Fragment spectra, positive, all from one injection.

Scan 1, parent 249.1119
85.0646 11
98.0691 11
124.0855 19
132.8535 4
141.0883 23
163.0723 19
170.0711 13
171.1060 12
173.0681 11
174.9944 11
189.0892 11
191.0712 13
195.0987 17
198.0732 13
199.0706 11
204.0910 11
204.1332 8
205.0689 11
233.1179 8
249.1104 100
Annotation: The ion is C14H17O4+. A better scan would help confirm this. Elutes at 2.8 min.

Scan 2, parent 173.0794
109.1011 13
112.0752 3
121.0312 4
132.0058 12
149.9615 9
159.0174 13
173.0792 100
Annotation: Ion formula probably C8H13O4+. A better scan would help confirm this. Elutes at 2.9 min.

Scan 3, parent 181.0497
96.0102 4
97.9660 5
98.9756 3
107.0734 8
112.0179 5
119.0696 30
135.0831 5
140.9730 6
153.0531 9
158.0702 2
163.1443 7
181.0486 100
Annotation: The ion is C9H9O4+. A better scan would help confirm this. Elutes at 2.9 min.

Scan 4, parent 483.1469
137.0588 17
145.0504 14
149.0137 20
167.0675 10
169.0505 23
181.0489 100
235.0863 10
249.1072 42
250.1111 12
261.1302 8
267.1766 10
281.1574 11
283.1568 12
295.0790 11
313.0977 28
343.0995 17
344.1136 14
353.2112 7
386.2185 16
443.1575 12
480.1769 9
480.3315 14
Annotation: [M+H]+ of C22H26O12; a weak lead is 4-Hydroxy-2-methoxyphenol 1-O-(6-O-syringoyl)glucoside, COc1cc(O)ccc1OC1OC(COC(=O)c2cc(OC)c(O)c(OC)c2)C(O)C(O)C1O or something close to it. Likely class: Tannins. A better scan would help confirm this. (p = 0.51). Elutes at 2.9 min.
Structure candidates for C22H26O12 [M+H]+, most likely first: 4-Hydroxy-2-methoxyphenol 1-O-(6-O-syringoyl)glucoside, COc1cc(O)ccc1OC1OC(COC(=O)c2cc(OC)c(O)c(OC)c2)C(O)C(O)C1O 17%; COc1cc(OC2OC(COC(=O)c3cc(OC)c(O)c(OC)c3)C(O)C(O)C2O)ccc1O 15%; none of these 68%
Peaks: m/z 343.0995 C15H19O9+; m/z 295.0790 C14H15O7+; m/z 181.0489 C9H9O4+; m/z 169.0505 C8H9O4+; m/z 145.0504 C6H9O4+; m/z 137.0588 C8H9O2+

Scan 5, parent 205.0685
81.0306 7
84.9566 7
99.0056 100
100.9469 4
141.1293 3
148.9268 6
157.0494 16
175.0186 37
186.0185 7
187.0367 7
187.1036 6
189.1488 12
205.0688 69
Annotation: Ion formula probably C6H14NaO6+. This ion alone may not settle the call. (p = 0.67). Elutes at 2.5 min.
Peaks: m/z 205.0688 C6H14NaO6+ (precursor); m/z 99.0056 C2H4NaO3+; m/z 81.0306 C3H6NaO+

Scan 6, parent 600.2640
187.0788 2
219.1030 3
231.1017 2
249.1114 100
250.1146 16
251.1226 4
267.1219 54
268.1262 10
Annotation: [M+NH4]+ of C28H38O13; a weak lead is Lyoniresinol 9'-glucoside, COc1cc(C2c3c(cc(OC)c(O)c3OC)CC(CO)C2COC2OC(CO)C(O)C(O)C2O)cc(OC)c1O or something close to it. Likely class: Lignan glycosides. (p = 0.57). Elutes at 2.7 min.
Structure candidates for C28H38O13 [M+NH4]+, most likely first: Lyoniresinol 9'-glucoside, COc1cc(C2c3c(cc(OC)c(O)c3OC)CC(CO)C2COC2OC(CO)C(O)C(O)C2O)cc(OC)c1O 57%; Lyoniresinol 9-glucoside, COc1cc(C2c3c(cc(OC)c(O)c3OC)CC(COC3OC(CO)C(O)C(O)C3O)C2CO)cc(OC)c1O 17%; none of these 26%
Peaks: m/z 267.1219 C14H19O5+; m/z 249.1114 C14H17O4+

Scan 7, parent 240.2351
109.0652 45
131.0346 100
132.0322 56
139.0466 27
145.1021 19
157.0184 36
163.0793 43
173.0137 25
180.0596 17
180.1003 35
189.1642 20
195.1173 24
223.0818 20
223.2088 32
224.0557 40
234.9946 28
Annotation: Precursor loses NH3 to 223.2088. Elutes at 2.5 min.

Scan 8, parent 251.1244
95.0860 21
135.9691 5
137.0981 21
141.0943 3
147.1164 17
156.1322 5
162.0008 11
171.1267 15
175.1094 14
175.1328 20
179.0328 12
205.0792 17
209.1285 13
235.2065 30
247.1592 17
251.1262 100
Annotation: Ion formula probably C12H20NaO4+. A better scan would help confirm this. Elutes at 2.3 min.

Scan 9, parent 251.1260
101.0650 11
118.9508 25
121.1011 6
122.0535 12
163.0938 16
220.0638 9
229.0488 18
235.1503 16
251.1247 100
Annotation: Ion formula probably C12H20NaO4+. A better scan would help confirm this. Elutes at 2.2 min.

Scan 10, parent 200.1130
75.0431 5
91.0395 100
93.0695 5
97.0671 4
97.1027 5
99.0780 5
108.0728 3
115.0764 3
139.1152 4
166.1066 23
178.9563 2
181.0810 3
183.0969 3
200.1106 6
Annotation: Likely formula C6H14O6 ([M+NH4]+, ion C6H18NO6+). A better scan would help confirm this. (p = 0.88). Elutes at 2.6 min.
Peaks: m/z 200.1106 C6H18NO6+ (precursor); m/z 91.0395 C3H7O3+; m/z 75.0431 C3H7O2+

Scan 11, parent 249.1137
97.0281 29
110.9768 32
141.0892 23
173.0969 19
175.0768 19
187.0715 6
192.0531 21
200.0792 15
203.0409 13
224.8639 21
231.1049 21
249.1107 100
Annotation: Ion formula probably C14H17O4+. A better scan would help confirm this. Elutes at 2.5 min.

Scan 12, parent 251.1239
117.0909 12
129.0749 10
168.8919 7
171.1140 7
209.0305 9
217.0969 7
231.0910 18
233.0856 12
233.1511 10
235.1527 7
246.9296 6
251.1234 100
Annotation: Ion formula probably C12H20NaO4+. A better scan would help confirm this. Elutes at 2.3 min.

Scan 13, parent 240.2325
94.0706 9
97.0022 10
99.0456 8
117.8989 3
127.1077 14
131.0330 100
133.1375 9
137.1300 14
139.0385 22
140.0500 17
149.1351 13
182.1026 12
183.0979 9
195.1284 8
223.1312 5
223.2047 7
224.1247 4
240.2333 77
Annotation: Ion formula probably C15H30NO+. A better scan would help confirm this. Some main peaks are unassigned, so the spectrum may be mixed. Elutes at 2.5 min.

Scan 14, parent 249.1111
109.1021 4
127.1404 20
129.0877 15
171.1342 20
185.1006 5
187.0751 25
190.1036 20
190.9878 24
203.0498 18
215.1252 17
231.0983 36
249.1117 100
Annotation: Ion formula probably C14H17O4+. A better scan would help confirm this. Elutes at 2.4 min.

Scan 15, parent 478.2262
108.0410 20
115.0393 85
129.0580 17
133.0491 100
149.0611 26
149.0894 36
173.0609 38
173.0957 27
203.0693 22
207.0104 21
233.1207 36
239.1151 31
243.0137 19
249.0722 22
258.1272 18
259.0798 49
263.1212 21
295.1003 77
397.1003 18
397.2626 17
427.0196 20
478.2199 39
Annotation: Ion formula probably C21H36NO11+. (p = 0.58). Elutes at 2.4 min.
Peaks: m/z 295.1003 C11H19O9+; m/z 259.0798 C11H15O7+; m/z 258.1272 C19H16N+; m/z 243.0137 C9H7O8+; m/z 203.0693 C12H11O3+; m/z 173.0957 C12H13O+; m/z 133.0491 C5H9O4+; m/z 115.0393 C5H7O3+

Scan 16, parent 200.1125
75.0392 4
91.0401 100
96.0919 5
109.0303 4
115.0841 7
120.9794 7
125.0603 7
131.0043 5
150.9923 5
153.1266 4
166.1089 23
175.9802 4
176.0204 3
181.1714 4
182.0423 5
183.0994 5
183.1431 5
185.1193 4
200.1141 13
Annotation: Likely formula C6H14O6 ([M+NH4]+, ion C6H18NO6+). A better scan would help confirm this. (p = 0.91). Elutes at 2.6 min.
Peaks: m/z 200.1141 C6H18NO6+ (precursor); m/z 91.0401 C3H7O3+

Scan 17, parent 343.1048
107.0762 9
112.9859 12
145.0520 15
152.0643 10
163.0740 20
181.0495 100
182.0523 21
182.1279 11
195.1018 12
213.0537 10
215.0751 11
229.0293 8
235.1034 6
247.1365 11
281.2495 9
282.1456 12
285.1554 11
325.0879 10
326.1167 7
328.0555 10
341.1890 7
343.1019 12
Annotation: Likely formula C15H18O9 ([M+H]+, ion C15H19O9+). A better scan would help confirm this. (p = 0.74). Elutes at 2.8 min.
Peaks: m/z 343.1019 C15H19O9+ (precursor); m/z 213.0537 C13H9O3+; m/z 195.1018 C11H15O3+; m/z 181.0495 C9H9O4+; m/z 163.0740 C10H11O2+; m/z 112.9859 C4HO4+

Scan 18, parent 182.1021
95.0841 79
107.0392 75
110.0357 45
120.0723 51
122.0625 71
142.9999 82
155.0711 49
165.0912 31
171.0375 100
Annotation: Ion formula probably C6H16NO5+. This ion alone may not settle the call. Some main peaks are unassigned, so the spectrum may be mixed. Elutes at 2.6 min.

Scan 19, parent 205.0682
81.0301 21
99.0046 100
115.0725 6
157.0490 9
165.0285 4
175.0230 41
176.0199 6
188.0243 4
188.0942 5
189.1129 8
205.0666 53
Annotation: Ion formula probably C6H14NaO6+. This ion alone may not settle the call. (p = 0.70). Elutes at 2.5 min.
Peaks: m/z 205.0666 C6H14NaO6+ (precursor); m/z 99.0046 C2H4NaO3+; m/z 81.0301 C3H6NaO+

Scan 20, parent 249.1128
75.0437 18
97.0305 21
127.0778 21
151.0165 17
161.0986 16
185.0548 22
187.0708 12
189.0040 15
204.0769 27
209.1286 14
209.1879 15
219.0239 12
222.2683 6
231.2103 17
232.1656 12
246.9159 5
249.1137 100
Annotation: The ion is C14H17O4+. A better scan would help confirm this. Elutes at 2.5 min.

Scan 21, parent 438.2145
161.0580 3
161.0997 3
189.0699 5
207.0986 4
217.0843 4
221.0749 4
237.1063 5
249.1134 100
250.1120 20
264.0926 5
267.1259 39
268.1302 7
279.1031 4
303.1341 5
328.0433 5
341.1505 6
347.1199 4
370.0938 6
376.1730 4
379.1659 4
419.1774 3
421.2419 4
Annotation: [M+NH4]+ of C22H28O8; a weak lead is Lyoniresinol, COc1cc(C2c3c(cc(OC)c(O)c3OC)CC(CO)C2CO)cc(OC)c1O or something close to it. A better scan would help confirm this. (p = 0.51). Elutes at 2.9 min.
Structure candidates for C22H28O8 [M+NH4]+, most likely first: Lyoniresinol, COc1cc(C2c3c(cc(OC)c(O)c3OC)CC(CO)C2CO)cc(OC)c1O 25%; none of these 75%
Peaks: m/z 376.1730 C20H26NO6+; m/z 249.1134 C14H17O4+; m/z 217.0843 C13H13O3+; m/z 189.0699 C15H9+

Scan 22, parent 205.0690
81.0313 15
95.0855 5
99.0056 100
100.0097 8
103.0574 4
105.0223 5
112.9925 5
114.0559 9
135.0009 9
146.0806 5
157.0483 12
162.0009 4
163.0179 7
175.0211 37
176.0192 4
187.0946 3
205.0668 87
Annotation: Ion formula probably C6H14NaO6+. This ion alone may not settle the call. (p = 0.73). Elutes at 2.5 min.
Peaks: m/z 205.0668 C6H14NaO6+ (precursor); m/z 175.0211 C4H8NaO6+; m/z 99.0056 C2H4NaO3+; m/z 81.0313 C3H6NaO+

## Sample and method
Mass spectrometer: maXis
This injection: run type: blank
Title: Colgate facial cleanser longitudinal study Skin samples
Keywords: Facial cleanser, skin, temporal
